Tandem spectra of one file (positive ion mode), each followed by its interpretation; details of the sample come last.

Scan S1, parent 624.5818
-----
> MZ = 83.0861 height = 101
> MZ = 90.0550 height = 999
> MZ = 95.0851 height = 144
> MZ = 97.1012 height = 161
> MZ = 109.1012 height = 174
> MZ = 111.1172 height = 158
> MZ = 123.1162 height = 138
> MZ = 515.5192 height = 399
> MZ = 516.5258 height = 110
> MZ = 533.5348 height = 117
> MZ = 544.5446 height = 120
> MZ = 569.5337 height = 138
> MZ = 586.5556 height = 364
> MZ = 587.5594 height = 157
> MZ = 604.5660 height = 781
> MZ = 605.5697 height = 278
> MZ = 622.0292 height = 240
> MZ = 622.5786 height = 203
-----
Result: Low-mass fragments fit 123.1162 C9H15+, 111.1172 C8H15+, 109.1012 C8H13+, 97.1012 C7H13+, 95.0851 C7H11+, 90.0550 C3H8NO2+, 83.0861 C6H11+. No formula scored well. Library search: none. RT = 741 s

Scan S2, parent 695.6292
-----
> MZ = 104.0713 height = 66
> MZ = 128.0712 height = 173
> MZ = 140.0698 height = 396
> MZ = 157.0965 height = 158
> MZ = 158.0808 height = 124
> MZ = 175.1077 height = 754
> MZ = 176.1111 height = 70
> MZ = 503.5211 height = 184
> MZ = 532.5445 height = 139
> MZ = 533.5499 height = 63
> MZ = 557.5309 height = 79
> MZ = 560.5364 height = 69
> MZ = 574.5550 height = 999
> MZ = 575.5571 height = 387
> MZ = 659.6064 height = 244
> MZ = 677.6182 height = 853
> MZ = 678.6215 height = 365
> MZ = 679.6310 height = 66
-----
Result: Likely formula C42H82N2O5 ([M+H]+, ion C42H83N2O5+). RT = 685 s.
Assigned peaks: m/z 104.0713 C4H10NO2+ | m/z 128.0712 C6H10NO2+ | m/z 140.0698 C7H10NO2+ | m/z 157.0965 C7H13N2O2+ | m/z 158.0808 C7H12NO3+ | m/z 175.1077 C7H15N2O3+ | m/z 503.5211 C35H67O+ | m/z 532.5445 C36H70NO+ | m/z 560.5364 C37H70NO2+ | m/z 574.5550 C38H72NO2+ | m/z 659.6064 C42H79N2O3+ (loss of 2 H2O) | m/z 677.6182 C42H81N2O4+ (loss of H2O)

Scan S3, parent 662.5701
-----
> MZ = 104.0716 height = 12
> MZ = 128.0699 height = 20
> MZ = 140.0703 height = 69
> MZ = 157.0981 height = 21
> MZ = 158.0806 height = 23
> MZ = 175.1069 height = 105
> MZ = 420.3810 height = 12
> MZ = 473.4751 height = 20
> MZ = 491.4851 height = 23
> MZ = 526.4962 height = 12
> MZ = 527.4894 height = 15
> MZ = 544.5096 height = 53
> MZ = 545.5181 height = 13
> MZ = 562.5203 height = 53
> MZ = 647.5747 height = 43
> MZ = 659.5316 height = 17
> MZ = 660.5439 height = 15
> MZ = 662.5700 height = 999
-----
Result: Likely formula C39H77NO5 ([M+Na]+, ion C39H77NNaO5+). Another ion of the same compound would help confirm this. RT = 663 s.
Assigned peaks: m/z 128.0699 C6H10NO2+ | m/z 140.0703 C7H10NO2+ | m/z 158.0806 C7H12NO3+ | m/z 544.5096 C36H66NO2+ | m/z 545.5181 C36H67NO2+• | m/z 562.5203 C36H68NO3+ | m/z 662.5700 C39H77NNaO5+ (precursor)

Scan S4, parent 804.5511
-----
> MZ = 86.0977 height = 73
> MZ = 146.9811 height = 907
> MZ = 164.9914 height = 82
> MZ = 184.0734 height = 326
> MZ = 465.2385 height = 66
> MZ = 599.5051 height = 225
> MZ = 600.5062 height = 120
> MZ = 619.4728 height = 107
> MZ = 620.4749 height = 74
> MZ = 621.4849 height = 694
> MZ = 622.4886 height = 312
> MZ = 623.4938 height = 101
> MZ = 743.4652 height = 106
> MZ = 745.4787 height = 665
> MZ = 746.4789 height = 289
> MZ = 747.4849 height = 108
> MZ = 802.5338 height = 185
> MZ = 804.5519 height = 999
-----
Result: Likely formula C44H80NO8P ([M+Na]+, ion C44H80NNaO8P+). Class: Glycerophospholipids. RT = 711 s.
Assigned peaks: m/z 146.9811 C2H5NaO4P+ | m/z 164.9914 C2H7NaO5P+ | m/z 600.5062 C33H72NNaO4P+ | m/z 620.4749 C35H68NNaO4P+ | m/z 745.4787 C41H71NaO8P+ (loss of C3H9N) | m/z 804.5519 C44H80NNaO8P+ (precursor)

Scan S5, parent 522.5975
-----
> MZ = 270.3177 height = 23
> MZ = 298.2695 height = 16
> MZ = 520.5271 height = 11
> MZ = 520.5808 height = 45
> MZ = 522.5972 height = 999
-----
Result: Ion formula C36H76N+; adduct and structure open. A better scan would help confirm this. RT = 783 s

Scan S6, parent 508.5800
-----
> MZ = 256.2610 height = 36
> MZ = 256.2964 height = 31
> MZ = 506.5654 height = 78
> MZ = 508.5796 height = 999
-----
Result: Best ion formula, uncertain: C35H74N+. RT = 725 s

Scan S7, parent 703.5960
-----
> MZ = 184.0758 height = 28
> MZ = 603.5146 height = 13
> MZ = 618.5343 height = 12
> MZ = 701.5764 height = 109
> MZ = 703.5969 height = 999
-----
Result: Ion formula C41H80N2NaO5+; adduct and structure open. Another ion of the same compound would help confirm this. RT = 665 s

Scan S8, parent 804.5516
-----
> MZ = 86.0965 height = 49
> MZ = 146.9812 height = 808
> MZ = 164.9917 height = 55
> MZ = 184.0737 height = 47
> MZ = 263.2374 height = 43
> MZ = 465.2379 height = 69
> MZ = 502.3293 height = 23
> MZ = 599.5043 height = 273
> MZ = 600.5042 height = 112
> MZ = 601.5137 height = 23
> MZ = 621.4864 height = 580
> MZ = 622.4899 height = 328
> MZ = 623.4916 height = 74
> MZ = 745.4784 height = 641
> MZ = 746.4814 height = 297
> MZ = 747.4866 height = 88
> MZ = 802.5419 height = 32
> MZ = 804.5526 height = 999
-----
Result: Likely formula C44H80NO8P ([M+Na]+, ion C44H80NNaO8P+). Class: Glycerophospholipids. RT = 743 s.
Assigned peaks: m/z 86.0965 C5H12N+ | m/z 146.9812 C2H5NaO4P+ | m/z 164.9917 C2H7NaO5P+ | m/z 263.2374 C18H31O+ | m/z 599.5043 C39H67O4+ | m/z 622.4899 C35H70NNaO4P+ | m/z 745.4784 C41H71NaO8P+ (loss of C3H9N) | m/z 804.5526 C44H80NNaO8P+ (precursor)

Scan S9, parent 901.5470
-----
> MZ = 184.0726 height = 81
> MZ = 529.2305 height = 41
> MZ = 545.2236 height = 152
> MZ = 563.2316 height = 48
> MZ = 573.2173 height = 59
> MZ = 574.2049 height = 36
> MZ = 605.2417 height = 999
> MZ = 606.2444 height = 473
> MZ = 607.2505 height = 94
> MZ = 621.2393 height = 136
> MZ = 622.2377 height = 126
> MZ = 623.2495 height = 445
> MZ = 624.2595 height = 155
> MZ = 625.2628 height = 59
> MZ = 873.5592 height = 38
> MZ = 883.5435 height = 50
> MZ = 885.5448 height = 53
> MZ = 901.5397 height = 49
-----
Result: [M+H]+ of C55H72N4O7; a weak lead is C=Cc1c(C)c2cc3nc(c4c5[nH]c(cc6nc(cc1[nH]2)C(C=O)=C6CC)c(C)c5C(=O)C4(O)C(=O)OC)C(CCC(=O)OCC=C(C)CCCC(C)CCCC(C)CCCC(C)C)C3C or something close to it. Class: Tetrapyrroles and derivatives. RT = 760 s.
Structure candidates for C55H72N4O7 [M+H]+, most likely first: C=Cc1c(C)c2cc3nc(c4c5[nH]c(cc6nc(cc1[nH]2)C(C=O)=C6CC)c(C)c5C(=O)C4(O)C(=O)OC)C(CCC(=O)OCC=C(C)CCCC(C)CCCC(C)CCCC(C)C)C3C, p=51% | none of these, p=49%
Assigned peaks: m/z 529.2305 C31H33N2O6+ | m/z 563.2316 C33H31N4O5+ | m/z 605.2417 C35H33N4O6+ | m/z 622.2377 C35H34N4O7+• | m/z 623.2495 C35H35N4O7+ | m/z 624.2595 C35H36N4O7+• | m/z 901.5397 C55H73N4O7+ (precursor)

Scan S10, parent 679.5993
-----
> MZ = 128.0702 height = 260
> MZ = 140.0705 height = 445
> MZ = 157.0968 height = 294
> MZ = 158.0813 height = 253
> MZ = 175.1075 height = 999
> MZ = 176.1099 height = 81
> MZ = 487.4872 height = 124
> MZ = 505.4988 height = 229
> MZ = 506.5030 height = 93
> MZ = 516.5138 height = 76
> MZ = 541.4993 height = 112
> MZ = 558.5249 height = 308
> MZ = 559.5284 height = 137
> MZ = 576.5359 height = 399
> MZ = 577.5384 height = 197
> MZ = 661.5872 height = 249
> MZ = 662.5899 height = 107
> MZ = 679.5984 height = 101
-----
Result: Losses from the precursor: H2O to 661.5872. Low-mass fragments fit 158.0813 C7H12NO3+. Candidate ion formulas, none certain: C41H79N2O5+ (score 0.47, explains 89%). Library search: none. RT = 683 s

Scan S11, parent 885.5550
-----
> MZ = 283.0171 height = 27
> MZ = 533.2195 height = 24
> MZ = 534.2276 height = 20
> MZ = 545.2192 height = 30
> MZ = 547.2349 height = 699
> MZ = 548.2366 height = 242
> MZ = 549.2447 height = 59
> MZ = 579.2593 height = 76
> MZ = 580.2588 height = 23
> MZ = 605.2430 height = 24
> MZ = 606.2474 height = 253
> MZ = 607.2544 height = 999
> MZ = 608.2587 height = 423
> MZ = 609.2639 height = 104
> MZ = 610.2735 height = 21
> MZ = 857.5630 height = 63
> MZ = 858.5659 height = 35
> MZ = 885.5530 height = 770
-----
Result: Likely formula C55H72N4O6 ([M+H]+, ion C55H73N4O6+). Class: Tetrapyrroles and derivatives. RT = 778 s.
Structure candidates for C55H72N4O6 [M+H]+, most likely first: C=CC1=C(C)C2=NC1=CC1=NC(=C(CC)C1=CO)C=c1[nH]c3c(c1C)C(=O)C(C(=O)OC)C=3C1=NC(=C2)C(C)C1CCC(=O)OCC=C(C)CCCC(C)CCCC(C)CCCC(C)C, p=30% | C=CC1=C(C)C2=NC1=CC1=NC(=CC3=NC4=C(C5=NC(=C2)C(C)C5CCC(=O)OCC=C(C)CCCC(C)CCCC(C)CCCC(C)C)C(O)(C(=O)OC)C(=O)C4=C3C)C(CC)=C1C, p=7% | C=CC1=C2C=C3N=C(C=c4[nH]c5c(c4C)C(=O)C(C(=O)OC)C=5C4=NC(=CC(=N2)C1=CO)C(C)C4CCC(=O)OCC=C(C)CCCC(C)CCCC(C)CCCC(C)C)C(CC)=C3C, p=4% | none of these, p=59%
Assigned peaks: m/z 547.2349 C33H31N4O4+ | m/z 579.2593 C34H35N4O5+ | m/z 606.2474 C35H34N4O6+• | m/z 607.2544 C35H35N4O6+ | m/z 885.5530 C55H73N4O6+ (precursor)

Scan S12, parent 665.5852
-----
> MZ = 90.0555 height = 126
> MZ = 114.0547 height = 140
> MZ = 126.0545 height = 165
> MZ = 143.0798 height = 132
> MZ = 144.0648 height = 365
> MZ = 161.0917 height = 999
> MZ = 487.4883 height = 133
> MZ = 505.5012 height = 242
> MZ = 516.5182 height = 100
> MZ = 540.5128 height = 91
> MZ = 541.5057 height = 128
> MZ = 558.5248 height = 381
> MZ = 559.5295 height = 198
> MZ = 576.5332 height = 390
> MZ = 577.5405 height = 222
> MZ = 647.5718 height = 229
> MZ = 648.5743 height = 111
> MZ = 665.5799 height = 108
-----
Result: Best ion formula, uncertain: C40H77N2O5+. RT = 673 s.
Assigned peaks: m/z 90.0555 C3H8NO2+ | m/z 114.0547 C5H8NO2+ | m/z 126.0545 C6H8NO2+ | m/z 144.0648 C6H10NO3+ | m/z 161.0917 C6H13N2O3+ | m/z 487.4883 C34H63O+ | m/z 540.5128 C37H66NO+ | m/z 558.5248 C37H68NO2+ | m/z 559.5295 C34H71O5+ | m/z 576.5332 C37H70NO3+ (loss of C3H7NO2) | m/z 647.5718 C40H75N2O4+ (loss of H2O) | m/z 665.5799 C40H77N2O5+ (precursor)

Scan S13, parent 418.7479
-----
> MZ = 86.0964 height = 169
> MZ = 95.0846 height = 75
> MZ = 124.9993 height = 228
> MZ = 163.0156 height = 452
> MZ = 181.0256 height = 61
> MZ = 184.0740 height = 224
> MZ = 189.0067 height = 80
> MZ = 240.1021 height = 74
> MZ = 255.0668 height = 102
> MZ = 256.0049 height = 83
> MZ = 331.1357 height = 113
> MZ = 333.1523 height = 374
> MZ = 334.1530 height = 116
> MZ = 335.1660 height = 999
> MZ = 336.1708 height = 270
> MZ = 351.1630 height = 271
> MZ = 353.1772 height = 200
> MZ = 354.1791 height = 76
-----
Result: Low-mass fragments fit 95.0846 C7H11+, 86.0964 C5H12N+. No formula scored well. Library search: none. RT = 798 s

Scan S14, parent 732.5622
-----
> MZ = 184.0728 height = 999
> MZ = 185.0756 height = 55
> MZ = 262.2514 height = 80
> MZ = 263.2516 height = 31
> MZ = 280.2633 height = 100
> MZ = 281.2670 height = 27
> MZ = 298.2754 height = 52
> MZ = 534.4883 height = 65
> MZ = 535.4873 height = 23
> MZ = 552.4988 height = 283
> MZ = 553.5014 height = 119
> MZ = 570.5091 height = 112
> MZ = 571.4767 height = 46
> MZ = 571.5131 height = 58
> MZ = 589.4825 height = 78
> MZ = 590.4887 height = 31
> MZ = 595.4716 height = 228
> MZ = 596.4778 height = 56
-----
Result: Losses from the precursor: C6H10O5 to 570.5091, C6H12O6 to 552.4988. No formula scored well. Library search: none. RT = 581 s

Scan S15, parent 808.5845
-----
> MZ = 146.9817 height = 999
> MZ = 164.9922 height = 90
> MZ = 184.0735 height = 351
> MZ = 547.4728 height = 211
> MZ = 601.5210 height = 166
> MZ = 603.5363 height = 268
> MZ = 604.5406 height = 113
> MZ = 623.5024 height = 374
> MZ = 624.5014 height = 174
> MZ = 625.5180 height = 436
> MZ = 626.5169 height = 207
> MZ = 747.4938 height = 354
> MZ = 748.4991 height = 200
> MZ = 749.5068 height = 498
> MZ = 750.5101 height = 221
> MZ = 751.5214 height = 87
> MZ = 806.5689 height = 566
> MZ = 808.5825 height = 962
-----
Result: Best ion formula, uncertain: C44H84NNaO8P+. Class: Glycerophospholipids. RT = 616 s.
Assigned peaks: m/z 146.9817 C2H5NaO4P+ | m/z 164.9922 C2H7NaO5P+ | m/z 547.4728 C35H63O4+ | m/z 749.5068 C41H75NaO8P+ (loss of C3H9N) | m/z 751.5214 C41H77NaO8P+ (loss of C3H7N) | m/z 808.5825 C44H84NNaO8P+ (precursor)

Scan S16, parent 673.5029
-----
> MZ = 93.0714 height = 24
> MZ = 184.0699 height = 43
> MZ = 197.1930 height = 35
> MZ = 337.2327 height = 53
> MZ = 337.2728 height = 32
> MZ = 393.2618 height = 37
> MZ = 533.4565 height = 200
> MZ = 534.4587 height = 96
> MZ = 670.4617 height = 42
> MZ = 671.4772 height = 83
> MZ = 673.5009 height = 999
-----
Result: Best ion formula, uncertain: C39H70NaO7+. RT = 604 s.
Assigned peaks: m/z 337.2327 C18H34NaO4+ | m/z 673.5009 C39H70NaO7+ (precursor)

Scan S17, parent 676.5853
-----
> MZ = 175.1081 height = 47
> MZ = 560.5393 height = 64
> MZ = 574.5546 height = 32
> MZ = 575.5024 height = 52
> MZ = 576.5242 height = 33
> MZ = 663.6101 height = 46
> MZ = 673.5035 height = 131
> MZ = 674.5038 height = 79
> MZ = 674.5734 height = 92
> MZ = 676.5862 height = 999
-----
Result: Ion formula C40H79NNaO5+; adduct and structure open. Another ion of the same compound would help confirm this. RT = 672 s

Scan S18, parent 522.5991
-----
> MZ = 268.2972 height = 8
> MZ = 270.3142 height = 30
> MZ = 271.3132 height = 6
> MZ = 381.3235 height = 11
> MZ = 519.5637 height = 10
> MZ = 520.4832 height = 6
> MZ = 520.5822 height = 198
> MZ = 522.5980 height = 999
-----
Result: Likely formula C36H75N ([M+H]+, ion C36H76N+). RT = 706 s

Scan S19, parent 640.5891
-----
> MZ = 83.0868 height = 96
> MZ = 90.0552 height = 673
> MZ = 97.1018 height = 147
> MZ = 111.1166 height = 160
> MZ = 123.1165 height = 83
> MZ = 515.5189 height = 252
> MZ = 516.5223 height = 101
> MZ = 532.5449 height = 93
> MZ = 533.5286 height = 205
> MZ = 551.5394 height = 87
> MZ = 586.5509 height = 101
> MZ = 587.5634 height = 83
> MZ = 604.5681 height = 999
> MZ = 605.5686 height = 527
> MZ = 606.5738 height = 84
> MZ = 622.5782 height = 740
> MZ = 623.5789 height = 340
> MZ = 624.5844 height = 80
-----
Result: A weak lead: FA 36:0;O2 amide of beta-alanine, C39H77NO5, [M+H]+. RT = 663 s.
Assigned peaks: m/z 90.0552 C3H8NO2+ | m/z 97.1018 C7H13+ | m/z 111.1166 C8H15+ | m/z 123.1165 C9H15+ | m/z 515.5189 C36H67O+ | m/z 532.5449 C36H70NO+ | m/z 533.5286 C36H69O2+ | m/z 551.5394 C36H71O3+ (loss of C3H7NO2) | m/z 604.5681 C39H74NO3+ (loss of 2 H2O) | m/z 622.5782 C39H76NO4+ (loss of H2O)

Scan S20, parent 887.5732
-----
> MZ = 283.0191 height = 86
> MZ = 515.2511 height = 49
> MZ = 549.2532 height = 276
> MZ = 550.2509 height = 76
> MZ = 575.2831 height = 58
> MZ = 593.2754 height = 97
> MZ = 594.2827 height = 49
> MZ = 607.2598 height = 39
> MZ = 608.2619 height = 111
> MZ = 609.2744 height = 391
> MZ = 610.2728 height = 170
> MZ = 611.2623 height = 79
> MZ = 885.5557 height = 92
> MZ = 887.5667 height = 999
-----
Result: Best ion formula, uncertain: C55H75N4O6+. A better scan would help confirm this. RT = 735 s

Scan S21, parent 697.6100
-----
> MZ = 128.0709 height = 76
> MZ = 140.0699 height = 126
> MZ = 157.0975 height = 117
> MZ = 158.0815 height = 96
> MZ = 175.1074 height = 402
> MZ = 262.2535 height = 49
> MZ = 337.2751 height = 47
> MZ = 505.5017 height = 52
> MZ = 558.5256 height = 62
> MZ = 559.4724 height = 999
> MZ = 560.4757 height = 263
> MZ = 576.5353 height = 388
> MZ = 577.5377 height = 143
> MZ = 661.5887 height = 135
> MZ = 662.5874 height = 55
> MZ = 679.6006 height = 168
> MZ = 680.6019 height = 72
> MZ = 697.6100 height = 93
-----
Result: Losses from the precursor: H2O to 679.6006, 2 H2O to 661.5887. Low-mass fragments fit 158.0815 C7H12NO3+, 128.0709 C6H10NO2+. No formula scored well. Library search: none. RT = 615 s

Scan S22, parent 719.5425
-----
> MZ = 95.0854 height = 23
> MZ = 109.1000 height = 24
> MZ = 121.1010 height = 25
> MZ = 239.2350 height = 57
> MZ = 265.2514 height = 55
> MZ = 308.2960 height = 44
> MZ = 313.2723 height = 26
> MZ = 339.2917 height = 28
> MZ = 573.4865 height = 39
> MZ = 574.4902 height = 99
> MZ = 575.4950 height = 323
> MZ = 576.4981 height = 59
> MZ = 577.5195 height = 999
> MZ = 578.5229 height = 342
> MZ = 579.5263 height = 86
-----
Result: Lipid PE 34:1 (C39H76NO8P, [M+H]+); chains and positions are not fixed. What was isolated is the M+1 isotope of that ion. RT = 650 s

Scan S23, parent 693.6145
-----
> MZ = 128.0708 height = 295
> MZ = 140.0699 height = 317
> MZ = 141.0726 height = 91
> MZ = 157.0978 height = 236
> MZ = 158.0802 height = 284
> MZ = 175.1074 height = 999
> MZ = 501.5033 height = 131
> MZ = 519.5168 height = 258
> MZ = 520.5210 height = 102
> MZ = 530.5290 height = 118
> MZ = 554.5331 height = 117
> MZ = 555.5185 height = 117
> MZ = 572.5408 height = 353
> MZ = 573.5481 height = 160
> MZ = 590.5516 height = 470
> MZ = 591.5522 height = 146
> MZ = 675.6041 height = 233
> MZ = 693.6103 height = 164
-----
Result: Likely formula C42H80N2O5 ([M+H]+, ion C42H81N2O5+). RT = 704 s.
Assigned peaks: m/z 128.0708 C6H10NO2+ | m/z 140.0699 C7H10NO2+ | m/z 157.0978 C7H13N2O2+ | m/z 158.0802 C7H12NO3+ | m/z 175.1074 C7H15N2O3+ | m/z 501.5033 C35H65O+ | m/z 530.5290 C36H68NO+ | m/z 572.5408 C38H70NO2+ | m/z 590.5516 C38H72NO3+ | m/z 675.6041 C42H79N2O4+ (loss of H2O) | m/z 693.6103 C42H81N2O5+ (precursor)

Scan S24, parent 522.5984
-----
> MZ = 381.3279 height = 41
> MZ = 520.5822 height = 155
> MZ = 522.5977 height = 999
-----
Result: Best ion formula, uncertain: C36H76N+. RT = 658 s

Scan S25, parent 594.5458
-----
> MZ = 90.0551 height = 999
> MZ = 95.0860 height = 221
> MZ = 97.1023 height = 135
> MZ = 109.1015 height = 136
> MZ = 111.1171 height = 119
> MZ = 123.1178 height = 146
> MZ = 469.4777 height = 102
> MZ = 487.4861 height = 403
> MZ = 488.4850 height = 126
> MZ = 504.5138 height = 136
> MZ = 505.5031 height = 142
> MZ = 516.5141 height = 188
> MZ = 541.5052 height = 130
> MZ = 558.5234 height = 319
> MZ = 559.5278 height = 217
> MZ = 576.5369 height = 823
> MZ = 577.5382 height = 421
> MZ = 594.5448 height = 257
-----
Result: A weak lead: FA 34:1;O amide of beta-alanine, C37H71NO4, [M+H]+. RT = 694 s.
Assigned peaks: m/z 90.0551 C3H8NO2+ | m/z 95.0860 C7H11+ | m/z 109.1015 C8H13+ | m/z 111.1171 C8H15+ | m/z 469.4777 C34H61+ | m/z 487.4861 C34H63O+ | m/z 488.4850 C33H62NO+ | m/z 504.5138 C34H66NO+ (loss of C3H6O3) | m/z 516.5141 C35H66NO+ (loss of C2H6O3) | m/z 558.5234 C37H68NO2+ (loss of 2 H2O) | m/z 559.5278 C37H69NO2+• | m/z 576.5369 C37H70NO3+ (loss of H2O) | m/z 594.5448 C37H72NO4+ (precursor)

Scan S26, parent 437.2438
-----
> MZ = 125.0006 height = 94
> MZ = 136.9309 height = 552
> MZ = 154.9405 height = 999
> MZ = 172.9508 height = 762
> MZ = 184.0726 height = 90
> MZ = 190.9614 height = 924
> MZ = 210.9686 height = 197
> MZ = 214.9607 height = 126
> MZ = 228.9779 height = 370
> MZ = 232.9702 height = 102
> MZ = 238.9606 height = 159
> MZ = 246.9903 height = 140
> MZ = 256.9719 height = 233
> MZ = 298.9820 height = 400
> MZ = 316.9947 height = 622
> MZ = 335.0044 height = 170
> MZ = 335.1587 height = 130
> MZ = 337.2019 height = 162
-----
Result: No formula scored well. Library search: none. RT = 794 s

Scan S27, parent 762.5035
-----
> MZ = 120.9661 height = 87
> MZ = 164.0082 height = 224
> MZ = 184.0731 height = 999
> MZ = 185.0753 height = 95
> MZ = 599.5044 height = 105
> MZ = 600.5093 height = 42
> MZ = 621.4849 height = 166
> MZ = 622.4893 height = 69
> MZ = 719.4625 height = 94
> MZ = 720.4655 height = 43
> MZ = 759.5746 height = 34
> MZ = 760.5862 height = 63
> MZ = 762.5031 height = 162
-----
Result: Best ion formula, uncertain: C41H74NNaO8P+. Another ion of the same compound would help confirm this. RT = 670 s.
Assigned peaks: m/z 164.0082 C2H8NNaO4P+ | m/z 599.5044 C39H67O4+ | m/z 719.4625 C39H69NaO8P+ (loss of C2H5N) | m/z 762.5031 C41H74NNaO8P+ (precursor)

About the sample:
Source given for the study: food metagenome
Acquired on: maXis
Study design: Global FoodOmics survey of grain, nut, seed and legume foods, each extracted with ethanol and profiled by untargeted LC-MS/MS. The runs compare food types; no intervention is applied.
Preparation in this study: Standard ethanol extraction; C18 reversed-phase UHPLC; Bruker maXis Impact QTOF, positive polarity LC-MS/MS.
Extract: ethanol
Method: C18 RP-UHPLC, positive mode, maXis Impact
Material: black lentil
Data set: GFOP - Food - Plate11 grain nut
Repository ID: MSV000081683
